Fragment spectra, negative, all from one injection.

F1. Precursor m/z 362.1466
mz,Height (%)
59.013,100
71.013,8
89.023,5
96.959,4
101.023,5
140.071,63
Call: No confident formula. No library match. CE 27.5.

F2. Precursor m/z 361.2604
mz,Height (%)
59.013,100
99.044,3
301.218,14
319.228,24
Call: Ranked ion formulas (unconfirmed): C20H33N4O2- (score 0.45, explains 84%). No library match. CE 27.5.

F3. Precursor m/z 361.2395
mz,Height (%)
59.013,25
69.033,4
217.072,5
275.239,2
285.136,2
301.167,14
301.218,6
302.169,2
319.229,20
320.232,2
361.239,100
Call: Tentative composition C22H33O4-. CE 27.5.

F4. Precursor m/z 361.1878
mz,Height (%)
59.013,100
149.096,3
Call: Ranked ion formulas (unconfirmed): C18H25N4O4- (score 0.62, explains 82%). Top candidate: [M-H]- of C18H26N4O4. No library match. CE 27.5.

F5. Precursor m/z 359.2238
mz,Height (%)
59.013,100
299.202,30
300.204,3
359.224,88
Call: Composition C22H31O4-; not identified further. CE 27.5.

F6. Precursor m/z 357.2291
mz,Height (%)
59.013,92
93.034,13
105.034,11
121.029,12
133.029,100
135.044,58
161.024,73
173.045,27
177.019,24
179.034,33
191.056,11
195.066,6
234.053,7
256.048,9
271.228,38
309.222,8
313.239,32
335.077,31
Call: Neutral losses: CO2 to 313.239, C3H2O3 to 271.228. No confident formula. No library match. CE 27.5.

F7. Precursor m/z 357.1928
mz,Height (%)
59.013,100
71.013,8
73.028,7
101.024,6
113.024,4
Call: Ranked ion formulas (unconfirmed): C19H25N4O3- (score 0.56, explains 92%). Top candidate: [M-H]- of C19H26N4O3. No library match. CE 27.5.

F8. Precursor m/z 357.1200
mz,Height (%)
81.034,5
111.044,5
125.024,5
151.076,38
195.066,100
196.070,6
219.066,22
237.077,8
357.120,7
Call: Ranked ion formulas (unconfirmed): C17H17N4O5- (score 0.12, explains 88%). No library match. CE 27.5.

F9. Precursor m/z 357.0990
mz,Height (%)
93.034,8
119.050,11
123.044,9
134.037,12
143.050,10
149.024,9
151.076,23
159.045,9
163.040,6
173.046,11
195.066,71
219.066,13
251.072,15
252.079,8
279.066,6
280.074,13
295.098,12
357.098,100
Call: Tentative composition C19H17O7-. Estimated probability 0.61. CE 27.5.
Peaks:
  134.037 C8H6O2-•
  149.024 C8H5O3-
  151.076 C9H11O2-
  159.045 C10H7O2-
  163.040 C9H7O3-
  173.046 C7H9O5-
  195.066 C10H11O4-
  219.066 C12H11O4-
  251.072 C16H11O3-
  279.066 C17H11O4- (C2H6O3 lost)
  280.074 C17H12O4-•
  295.098 C18H15O4- (CH2O3 lost)
  357.098 precursor

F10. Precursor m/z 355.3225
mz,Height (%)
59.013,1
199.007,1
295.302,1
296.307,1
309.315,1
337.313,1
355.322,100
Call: Tentative composition C22H43O3-. CE 27.5.

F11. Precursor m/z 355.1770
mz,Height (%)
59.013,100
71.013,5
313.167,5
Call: Ranked ion formulas (unconfirmed): C19H23N4O3- (score 0.14, explains 89%). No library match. CE 27.5.

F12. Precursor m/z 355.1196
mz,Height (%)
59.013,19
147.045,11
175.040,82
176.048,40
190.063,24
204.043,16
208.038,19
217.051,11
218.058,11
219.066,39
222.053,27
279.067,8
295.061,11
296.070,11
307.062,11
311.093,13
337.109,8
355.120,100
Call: [M-H]- of C20H20O6; a weak lead is Balanophonin, COc1cc(C2Oc3c(OC)cc(C=CC=O)cc3C2CO)ccc1O or something close to it. Estimated probability 0.51. CE 27.5.
Peaks:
  147.045 C9H7O2-
  175.040 C10H7O3-
  176.048 C10H8O3-•
  190.063 C11H10O3-•
  204.043 C11H8O4-•
  208.038 C10H8O5-•
  217.051 C12H9O4-
  218.058 C12H10O4-•
  219.066 C12H11O4-
  222.053 C11H10O5-•
  279.067 C17H11O4- (C3H8O2 lost)
  295.061 C17H11O5- (C3H8O lost)
  296.070 C17H12O5-•
  307.062 C18H11O5- (C2H8O lost)
  311.093 C18H15O5- (C2H4O lost)
  337.109 C20H17O5- (H2O lost)
  355.120 precursor
Ranked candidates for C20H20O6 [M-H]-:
  Balanophonin, COc1cc(C2Oc3c(OC)cc(C=CC=O)cc3C2CO)ccc1O, p=0.20
  Melianoninol, COc1ccc2c(c1)C(CO)C(c1cc(O)c(C=CC=O)cc1OC)O2, p=0.07
  COc1cc(O)cc(C2Oc3c(OC)cc(C=CC=O)cc3C2CO)c1, p=0.04
  COc1cc(C2Oc3c(OC)ccc(C=CC=O)c3C2CO)ccc1O, p=0.04
  not listed, p=0.65

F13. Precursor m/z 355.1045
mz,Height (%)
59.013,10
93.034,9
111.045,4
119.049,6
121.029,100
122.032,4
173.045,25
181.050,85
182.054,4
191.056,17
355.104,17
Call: Ranked ion formulas (unconfirmed): C17H15N4O5- (score 0.41, explains 88%). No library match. CE 27.5.

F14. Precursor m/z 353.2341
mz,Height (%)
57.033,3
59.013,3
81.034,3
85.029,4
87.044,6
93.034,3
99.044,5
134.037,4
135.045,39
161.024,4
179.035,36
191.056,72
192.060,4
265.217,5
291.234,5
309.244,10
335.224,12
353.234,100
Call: Neutral losses: H2O to 335.224, CO2 to 309.244. No confident formula. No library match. CE 27.5.

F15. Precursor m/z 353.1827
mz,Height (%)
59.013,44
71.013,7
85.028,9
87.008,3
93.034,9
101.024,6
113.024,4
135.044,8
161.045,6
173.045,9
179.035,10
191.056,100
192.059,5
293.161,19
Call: Neutral losses: C2H4O2 to 293.161. Ranked ion formulas (unconfirmed): C16H25N4O5- (score 0.24, explains 90%). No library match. CE 27.5.

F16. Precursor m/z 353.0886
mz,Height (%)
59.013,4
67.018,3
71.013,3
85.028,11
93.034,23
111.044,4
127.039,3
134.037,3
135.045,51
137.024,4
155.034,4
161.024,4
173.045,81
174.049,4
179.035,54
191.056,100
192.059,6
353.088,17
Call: Tentative composition C16H17O9-. This spectrum alone may not be enough to confirm it. Estimated probability 0.54. CE 27.5.
Peaks:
  135.045 C8H7O2-
  137.024 C7H5O3-
  155.034 C7H7O4-
  161.024 C9H5O3-
  173.045 C7H9O5-
  179.035 C9H7O4-
  191.056 C7H11O6-
  353.088 precursor

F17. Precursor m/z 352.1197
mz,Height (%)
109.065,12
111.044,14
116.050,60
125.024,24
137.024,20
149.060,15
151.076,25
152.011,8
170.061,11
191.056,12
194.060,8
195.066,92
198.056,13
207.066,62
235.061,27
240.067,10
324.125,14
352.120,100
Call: Tentative composition C20H18NO5-. Estimated probability 0.71. CE 27.5.
Peaks:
  125.024 C6H5O3-
  149.060 C9H9O2-
  151.076 C9H11O2-
  170.061 C11H8NO-
  195.066 C10H11O4-
  198.056 C12H8NO2-
  207.066 C11H11O4-
  235.061 C12H11O5-
  240.067 C14H10NO3-
  324.125 C19H18NO4- (CO lost)
  352.120 precursor

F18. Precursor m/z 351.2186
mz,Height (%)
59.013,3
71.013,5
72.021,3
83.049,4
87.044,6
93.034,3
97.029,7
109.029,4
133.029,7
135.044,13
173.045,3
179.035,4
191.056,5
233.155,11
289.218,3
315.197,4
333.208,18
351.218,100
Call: Tentative composition C20H31O5-. Estimated probability 0.64. CE 27.5.
Peaks:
  135.044 C8H7O2-
  173.045 C7H9O5-
  179.035 C9H7O4-
  233.155 C15H21O2-
  289.218 C19H29O2- (CH2O3 lost)
  315.197 C20H27O3- (2 H2O lost)
  333.208 C20H29O4- (H2O lost)
  351.218 precursor

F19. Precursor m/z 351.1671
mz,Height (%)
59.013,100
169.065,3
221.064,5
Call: Ranked ion formulas (unconfirmed): C16H23N4O5- (score 0.17, explains 72%). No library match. CE 27.5.

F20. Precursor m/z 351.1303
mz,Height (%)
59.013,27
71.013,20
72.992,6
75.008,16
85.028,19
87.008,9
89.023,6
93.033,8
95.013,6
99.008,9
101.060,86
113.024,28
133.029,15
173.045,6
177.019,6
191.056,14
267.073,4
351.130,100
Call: Ranked ion formulas (unconfirmed): C15H19N4O6- (score 0.19, explains 91%). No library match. CE 27.5.

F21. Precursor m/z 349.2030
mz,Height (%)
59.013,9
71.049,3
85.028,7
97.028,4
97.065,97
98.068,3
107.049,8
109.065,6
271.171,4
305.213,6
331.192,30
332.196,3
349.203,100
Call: Composition C20H29O5-; not identified further. CE 27.5.

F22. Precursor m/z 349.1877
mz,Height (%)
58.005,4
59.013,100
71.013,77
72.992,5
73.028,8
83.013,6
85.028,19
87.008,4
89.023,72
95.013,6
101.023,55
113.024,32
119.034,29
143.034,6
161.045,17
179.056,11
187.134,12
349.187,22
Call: Ranked ion formulas (unconfirmed): C17H25N4O4- (score 0.25, explains 93%). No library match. CE 27.5.

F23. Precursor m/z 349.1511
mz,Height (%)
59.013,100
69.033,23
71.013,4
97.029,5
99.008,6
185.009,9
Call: Ranked ion formulas (unconfirmed): C16H21N4O5- (score 0.14, explains 87%). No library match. CE 27.5.

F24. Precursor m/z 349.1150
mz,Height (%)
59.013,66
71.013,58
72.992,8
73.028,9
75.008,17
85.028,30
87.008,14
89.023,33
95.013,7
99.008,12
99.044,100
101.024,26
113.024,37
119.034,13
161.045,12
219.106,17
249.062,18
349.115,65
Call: Ranked ion formulas (unconfirmed): C15H17N4O6- (score 0.31, explains 85%). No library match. CE 27.5.

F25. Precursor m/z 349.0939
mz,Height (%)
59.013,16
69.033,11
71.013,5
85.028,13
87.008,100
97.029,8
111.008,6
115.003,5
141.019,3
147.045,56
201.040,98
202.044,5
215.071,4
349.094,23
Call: Composition C17H17O8-; not identified further. Estimated probability 0.99. CE 27.5.
Peaks:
  115.003 C4H3O4-
  147.045 C9H7O2-
  201.040 C8H9O6-
  215.071 C13H11O3-
  349.094 precursor

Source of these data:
Species named by the depositors: Solidago canadensis
Instrument: Q Exactive
Data set: Reference metabolome of Solidago canadensis, several tissues, redundant spectra removed
